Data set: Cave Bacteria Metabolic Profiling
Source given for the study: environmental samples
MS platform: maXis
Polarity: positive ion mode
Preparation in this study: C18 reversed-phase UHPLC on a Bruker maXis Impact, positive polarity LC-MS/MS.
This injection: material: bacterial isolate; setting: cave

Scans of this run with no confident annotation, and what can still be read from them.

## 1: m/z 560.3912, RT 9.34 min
Peak: 560.390 / 100 <C31H55NNaO6+ precursor>
Peak: 448.267 / 23 <C23H39NNaO6+>
Peak: 236.128 / 13
Peak: 446.250 / 10 <C23H37NNaO6+>
Peak: 197.080 / 8
Peak: 181.122 / 8 <C11H17O2+>
Peak: 500.369 / 7 <C29H51NNaO4+>
Peak: 336.139 / 6 <C15H23NNaO6+>
Peak: 177.090 / 5
Peak: 558.379 / 5
Peak: 208.133 / 5
Peak: 449.271 / 5
Peak: 388.248 / 5 <C21H35NNaO4+>
Peak: 391.214 / 4 <C20H32NaO6+>
Peak: 515.358 / 4
Peak: 121.024 / 4
Peak: 276.119 / 3 <C13H19NNaO4+>
Peak: 151.077 / 3 <C9H11O2+>
Tentative composition C31H55NNaO6+. This scan alone may not settle the call. Estimated probability 0.71.

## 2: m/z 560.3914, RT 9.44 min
Peak: 560.390 / 100 <C31H55NNaO6+ precursor>
Peak: 236.128 / 26
Peak: 500.369 / 26 <C29H51NNaO4+>
Peak: 388.245 / 23 <C21H35NNaO4+>
Peak: 448.267 / 21 <C23H39NNaO6+>
Peak: 254.137 / 12
Peak: 190.125 / 11 <C12H16NO+>
Peak: 501.372 / 9
Peak: 208.136 / 7
Peak: 216.100 / 6
Peak: 449.267 / 6
Peak: 558.373 / 6
Peak: 305.172 / 5
Peak: 389.248 / 5
Peak: 180.137 / 5
Peak: 237.131 / 4
Peak: 336.142 / 4 <C15H23NNaO6+>
Peak: 557.432 / 4
Ion C31H55NNaO6+, likely [M+Na]+ of C31H55NO6; structure open. Estimated probability 0.82.

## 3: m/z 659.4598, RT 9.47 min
Peak: 659.460 / 100 <C36H64N2NaO7+ precursor>
Peak: 599.440 / 22 <C34H60N2NaO5+>
Peak: 333.139 / 13
Peak: 547.331 / 12 <C28H48N2NaO7+>
Peak: 269.149 / 10
Peak: 353.209 / 9
Peak: 334.130 / 9
Peak: 465.332 / 9
Peak: 600.435 / 8
Peak: 223.145 / 7
Peak: 417.273 / 6
Peak: 381.273 / 6
Peak: 443.322 / 5
Peak: 548.342 / 5
Peak: 270.157 / 5 <C10H24NO7+>
Peak: 487.310 / 5 <C26H44N2NaO5+>
Peak: 488.318 / 5
Peak: 577.455 / 4
Ion C36H64N2NaO7+, likely [M+Na]+ of C36H64N2O7; structure open. Estimated probability 0.88.

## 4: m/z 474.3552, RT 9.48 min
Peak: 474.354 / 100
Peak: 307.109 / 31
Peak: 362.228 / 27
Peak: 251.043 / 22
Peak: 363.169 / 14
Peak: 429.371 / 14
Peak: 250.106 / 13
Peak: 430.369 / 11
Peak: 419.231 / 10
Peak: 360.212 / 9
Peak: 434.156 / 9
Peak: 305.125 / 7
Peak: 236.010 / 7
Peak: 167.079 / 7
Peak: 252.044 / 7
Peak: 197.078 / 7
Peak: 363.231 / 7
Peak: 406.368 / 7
Losses from the precursor: CO2 to 430.369.

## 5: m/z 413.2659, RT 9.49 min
Peak: 413.265 / 100 <C24H38NaO4+ precursor>
Peak: 301.139 / 93 <C16H22NaO4+>
Peak: 189.015 / 45 <C8H6NaO4+>
Peak: 302.139 / 14
Peak: 410.471 / 11
Peak: 411.344 / 11
Peak: 171.006 / 9
Peak: 190.017 / 7
Peak: 303.147 / 6
Peak: 411.475 / 6
Peak: 209.122 / 5
Peak: 154.100 / 5
Peak: 370.274 / 5
Peak: 107.085 / 5
Peak: 295.163 / 5
Peak: 188.159 / 5
Peak: 329.228 / 5
Peak: 160.117 / 4
[M+Na]+ of C24H38O4; a weak lead is Dioctyl Phthalate, CCCCCCCCOC(=O)c1ccccc1C(=O)OCCCCCCCC or something close to it. Likely class: Benzene and substituted derivatives. Estimated probability 0.57.
Structure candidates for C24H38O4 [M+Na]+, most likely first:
  57% Dioctyl Phthalate, CCCCCCCCOC(=O)c1ccccc1C(=O)OCCCCCCCC
  11% Diisooctyl phthalate, CC(C)CCCCCOC(=O)c1ccccc1C(=O)OCCCCCC(C)C
  32% not listed

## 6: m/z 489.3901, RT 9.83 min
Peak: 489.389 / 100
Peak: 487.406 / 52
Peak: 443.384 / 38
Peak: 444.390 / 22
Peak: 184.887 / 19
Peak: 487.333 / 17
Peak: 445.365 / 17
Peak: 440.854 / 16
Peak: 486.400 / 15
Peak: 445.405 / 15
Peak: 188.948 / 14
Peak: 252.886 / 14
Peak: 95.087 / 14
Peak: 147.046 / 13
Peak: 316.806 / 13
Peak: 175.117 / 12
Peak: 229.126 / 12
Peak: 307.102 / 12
Losses from the precursor: CH2O2 to 443.384. By mass alone: 95.087 C7H11+.

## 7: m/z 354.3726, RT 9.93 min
Peak: 354.372 / 100 <C23H48NO+ precursor>
Peak: 284.294 / 42 <C18H38NO+>
Peak: 285.297 / 9
Peak: 102.092 / 3 <C5H12NO+>
Peak: 172.172 / 2
Peak: 186.186 / 2 <C11H24NO+>
Peak: 286.302 / 2
Peak: 88.075 / 2 <C4H10NO+>
Peak: 144.140 / 2
Peak: 158.155 / 2
Peak: 256.264 / 1
Peak: 116.105 / 1
Peak: 159.170 / 1
Peak: 228.231 / 1
Peak: 109.081 / 1
Peak: 87.042 / 1
Peak: 311.222 / 1
Peak: 97.100 / 1
[M+H]+ of C23H47NO; a weak lead is amylamine-C18:0, CCCCCCCCCCCCCCCCCC(=O)NCCCCC or something close to it. Estimated probability 0.70.
Structure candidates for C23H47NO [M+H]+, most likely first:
  22% amylamine-C18:0, CCCCCCCCCCCCCCCCCC(=O)NCCCCC
  12% N-(3-methylbutyl)octadecanamide, CCCCCCCCCCCCCCCCCC(=O)NCCC(C)C
  66% not listed

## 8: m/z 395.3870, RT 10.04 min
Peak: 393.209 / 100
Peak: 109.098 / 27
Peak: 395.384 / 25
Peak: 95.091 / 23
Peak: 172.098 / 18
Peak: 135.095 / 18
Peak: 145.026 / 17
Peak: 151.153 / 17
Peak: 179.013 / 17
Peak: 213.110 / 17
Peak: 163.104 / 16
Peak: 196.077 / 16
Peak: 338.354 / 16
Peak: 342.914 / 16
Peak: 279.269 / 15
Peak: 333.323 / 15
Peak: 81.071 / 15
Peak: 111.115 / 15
By mass alone: 111.115 C8H15+, 81.071 C6H9+.

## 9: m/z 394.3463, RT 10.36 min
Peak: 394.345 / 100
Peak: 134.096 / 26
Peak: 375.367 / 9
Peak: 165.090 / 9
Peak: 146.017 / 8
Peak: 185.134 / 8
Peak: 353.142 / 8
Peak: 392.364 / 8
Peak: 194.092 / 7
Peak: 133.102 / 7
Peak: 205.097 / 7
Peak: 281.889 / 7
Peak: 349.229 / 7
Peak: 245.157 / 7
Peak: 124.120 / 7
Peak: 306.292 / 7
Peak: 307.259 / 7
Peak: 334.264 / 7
Tentative composition C28H44N+. This scan alone may not settle the call.

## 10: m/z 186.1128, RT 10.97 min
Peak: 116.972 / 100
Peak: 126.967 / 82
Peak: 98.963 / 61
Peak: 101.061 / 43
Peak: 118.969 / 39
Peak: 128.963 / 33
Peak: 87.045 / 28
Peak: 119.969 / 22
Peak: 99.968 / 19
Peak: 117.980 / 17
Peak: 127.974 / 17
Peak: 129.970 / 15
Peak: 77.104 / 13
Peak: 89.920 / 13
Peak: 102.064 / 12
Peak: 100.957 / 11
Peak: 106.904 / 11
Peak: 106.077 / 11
Tentative composition C9H16NO3+. The call may need more than this one scan. Some main peaks are unassigned, so the spectrum may be mixed.

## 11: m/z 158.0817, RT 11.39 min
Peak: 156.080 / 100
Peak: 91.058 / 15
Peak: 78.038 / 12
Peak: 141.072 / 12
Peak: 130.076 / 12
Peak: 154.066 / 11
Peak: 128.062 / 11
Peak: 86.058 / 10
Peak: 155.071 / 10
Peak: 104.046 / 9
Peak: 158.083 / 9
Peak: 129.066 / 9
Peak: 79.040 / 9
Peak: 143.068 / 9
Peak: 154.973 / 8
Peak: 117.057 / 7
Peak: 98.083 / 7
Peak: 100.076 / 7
Tentative composition C7H12NO3+. This scan alone may not settle the call. Some main peaks are unassigned, so the spectrum may be mixed.

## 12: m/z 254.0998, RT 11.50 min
Peak: 87.043 / 100 <C4H7O2+>
Peak: 172.096 / 91
Peak: 173.102 / 36
Peak: 101.061 / 17 <C5H9O2+>
Peak: 112.073 / 16 <C4H11NNaO+>
Peak: 186.120 / 14
Peak: 88.049 / 14
Peak: 121.083 / 11
Peak: 140.137 / 11
Peak: 210.080 / 11
Peak: 127.060 / 10
Peak: 187.118 / 10
Peak: 116.986 / 9
Peak: 50.997 / 9
Peak: 159.087 / 9
Peak: 174.103 / 9
Peak: 207.134 / 8
Peak: 126.092 / 8 <C7H12NO+>
[M+Na]+ of C10H17NO5; best candidate, uncertain: 2-[acetyl(2-acetyloxyethyl)amino]ethyl acetate, CC(=O)OCCN(CCOC(C)=O)C(C)=O. This scan alone may not settle the call. Estimated probability 0.59.
Structure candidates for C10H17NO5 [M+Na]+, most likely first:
  59% 2-[acetyl(2-acetyloxyethyl)amino]ethyl acetate, CC(=O)OCCN(CCOC(C)=O)C(C)=O
  41% not listed

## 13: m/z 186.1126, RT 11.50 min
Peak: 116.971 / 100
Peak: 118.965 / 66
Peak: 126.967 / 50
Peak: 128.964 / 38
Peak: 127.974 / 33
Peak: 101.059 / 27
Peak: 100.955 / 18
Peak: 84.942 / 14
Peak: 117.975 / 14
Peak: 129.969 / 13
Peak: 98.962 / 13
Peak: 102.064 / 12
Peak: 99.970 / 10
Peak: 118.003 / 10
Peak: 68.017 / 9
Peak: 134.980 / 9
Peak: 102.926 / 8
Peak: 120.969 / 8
Tentative composition C9H16NO3+. The call may need more than this one scan. Some main peaks are unassigned, so the spectrum may be mixed.

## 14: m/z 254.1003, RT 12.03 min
Peak: 172.097 / 100
Peak: 87.044 / 77 <C4H7O2+>
Peak: 101.061 / 42 <C5H9O2+>
Peak: 186.109 / 20
Peak: 112.076 / 19 <C6H10NO+>
Peak: 120.081 / 18 <C8H10N+>
Peak: 173.100 / 17
Peak: 116.971 / 14
Peak: 194.076 / 11
Peak: 254.103 / 9 <C10H17NNaO5+ precursor>
Peak: 189.046 / 9
Peak: 88.051 / 8
Peak: 86.996 / 8
Peak: 139.895 / 8
Peak: 86.877 / 8
Peak: 157.974 / 7
Peak: 174.051 / 7
Peak: 117.983 / 7
[M+Na]+ of C10H17NO5; best candidate, uncertain: 2-[acetyl(2-acetyloxyethyl)amino]ethyl acetate, CC(=O)OCCN(CCOC(C)=O)C(C)=O. Estimated probability 0.58.
Structure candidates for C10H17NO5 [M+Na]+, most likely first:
  58% 2-[acetyl(2-acetyloxyethyl)amino]ethyl acetate, CC(=O)OCCN(CCOC(C)=O)C(C)=O
  42% not listed

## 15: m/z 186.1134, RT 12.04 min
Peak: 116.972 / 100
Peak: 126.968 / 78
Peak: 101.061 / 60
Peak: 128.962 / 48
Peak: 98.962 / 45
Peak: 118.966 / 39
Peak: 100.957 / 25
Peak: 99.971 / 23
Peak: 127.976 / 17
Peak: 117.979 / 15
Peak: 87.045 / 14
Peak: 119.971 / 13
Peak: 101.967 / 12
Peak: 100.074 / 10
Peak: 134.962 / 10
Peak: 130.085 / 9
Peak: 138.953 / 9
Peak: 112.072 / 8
Tentative composition C9H16NO3+. The call may need more than this one scan. Some main peaks are unassigned, so the spectrum may be mixed.

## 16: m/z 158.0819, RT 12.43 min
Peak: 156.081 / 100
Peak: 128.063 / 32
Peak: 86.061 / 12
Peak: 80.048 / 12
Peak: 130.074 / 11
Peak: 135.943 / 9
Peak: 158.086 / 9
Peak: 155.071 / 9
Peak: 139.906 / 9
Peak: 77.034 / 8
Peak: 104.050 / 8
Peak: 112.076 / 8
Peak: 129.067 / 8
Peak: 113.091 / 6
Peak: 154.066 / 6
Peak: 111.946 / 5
Tentative composition C7H12NO3+. This scan alone may not settle the call. Some main peaks are unassigned, so the spectrum may be mixed.

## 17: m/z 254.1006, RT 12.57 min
Peak: 87.045 / 100 <C4H7O2+>
Peak: 172.098 / 82 <C8H14NO3+>
Peak: 112.074 / 23
Peak: 173.101 / 17
Peak: 88.074 / 17 <C4H10NO+>
Peak: 88.051 / 15
Peak: 184.978 / 14
Peak: 185.084 / 13
Peak: 186.115 / 10
Peak: 101.059 / 9 <C5H9O2+>
Peak: 225.100 / 8
Peak: 127.979 / 8
Peak: 163.041 / 8 <C9H7O3+>
Peak: 252.195 / 8
Peak: 252.239 / 8
Peak: 120.079 / 8 <C6H11NNa+>
Peak: 83.989 / 8
Peak: 158.078 / 7 <C5H13NNaO3+>
Ion C10H17NNaO5+, likely [M+Na]+ of C10H17NO5; structure open. Likely class: Carboxylic acids and derivatives. This scan alone may not settle the call. Estimated probability 0.75.
Structure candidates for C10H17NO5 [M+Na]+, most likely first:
  37% 2-[acetyl(2-acetyloxyethyl)amino]ethyl acetate, CC(=O)OCCN(CCOC(C)=O)C(C)=O
  63% not listed

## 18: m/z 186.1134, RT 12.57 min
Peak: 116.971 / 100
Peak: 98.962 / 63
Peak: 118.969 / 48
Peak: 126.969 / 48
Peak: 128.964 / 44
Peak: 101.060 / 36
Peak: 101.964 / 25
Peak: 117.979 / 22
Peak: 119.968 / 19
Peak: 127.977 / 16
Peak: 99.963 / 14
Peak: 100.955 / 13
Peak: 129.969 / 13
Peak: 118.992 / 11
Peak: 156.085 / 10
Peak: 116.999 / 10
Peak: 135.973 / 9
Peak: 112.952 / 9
Tentative composition C9H16NO3+. The call may need more than this one scan. Some main peaks are unassigned, so the spectrum may be mixed.

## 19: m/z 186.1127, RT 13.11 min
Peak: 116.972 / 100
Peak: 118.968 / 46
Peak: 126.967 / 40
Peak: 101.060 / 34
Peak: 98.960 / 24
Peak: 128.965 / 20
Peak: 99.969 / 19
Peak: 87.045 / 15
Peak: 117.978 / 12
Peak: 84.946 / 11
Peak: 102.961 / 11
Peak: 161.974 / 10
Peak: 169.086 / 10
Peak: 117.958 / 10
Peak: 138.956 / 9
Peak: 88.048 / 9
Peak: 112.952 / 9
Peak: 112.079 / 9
Tentative composition C9H16NO3+. The call may need more than this one scan. Some main peaks are unassigned, so the spectrum may be mixed.

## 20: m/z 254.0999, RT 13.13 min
Peak: 87.044 / 100 <C4H7O2+>
Peak: 172.097 / 74 <C8H14NO3+>
Peak: 112.076 / 30 <C6H10NO+>
Peak: 101.061 / 19 <C5H9O2+>
Peak: 186.113 / 13 <C9H16NO3+>
Peak: 158.083 / 12 <C7H12NO3+>
Peak: 127.972 / 10
Peak: 170.983 / 9
Peak: 228.101 / 8
Peak: 105.070 / 8 <C8H9+>
Peak: 185.077 / 8 <C7H14NaO4+>
Peak: 126.969 / 7
Peak: 130.083 / 7
Peak: 113.076 / 7
Peak: 89.049 / 7
Peak: 212.079 / 7
Peak: 133.968 / 6
Peak: 187.029 / 6
[M+Na]+ of C10H17NO5; best candidate, uncertain: 2-[acetyl(2-acetyloxyethyl)amino]ethyl acetate, CC(=O)OCCN(CCOC(C)=O)C(C)=O. This scan alone may not settle the call. Estimated probability 0.59.
Structure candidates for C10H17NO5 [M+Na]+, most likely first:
  59% 2-[acetyl(2-acetyloxyethyl)amino]ethyl acetate, CC(=O)OCCN(CCOC(C)=O)C(C)=O
  41% not listed

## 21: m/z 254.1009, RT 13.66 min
Peak: 87.046 / 100
Peak: 172.097 / 77 <C8H14NO3+>
Peak: 112.074 / 29
Peak: 173.101 / 26
Peak: 101.060 / 22 <C5H9O2+>
Peak: 184.087 / 11
Peak: 126.057 / 11 <C6H8NO2+>
Peak: 212.117 / 10
Peak: 158.082 / 10 <C7H12NO3+>
Peak: 195.997 / 9
Peak: 86.059 / 9 <C4H8NO+>
Peak: 186.113 / 9 <C9H16NO3+>
Peak: 197.117 / 9
Peak: 89.944 / 8
Peak: 117.979 / 8
Peak: 189.020 / 8
Peak: 55.013 / 7
Peak: 57.026 / 7
Tentative composition C10H17NNaO5+. This scan alone may not settle the call. Estimated probability 0.79.
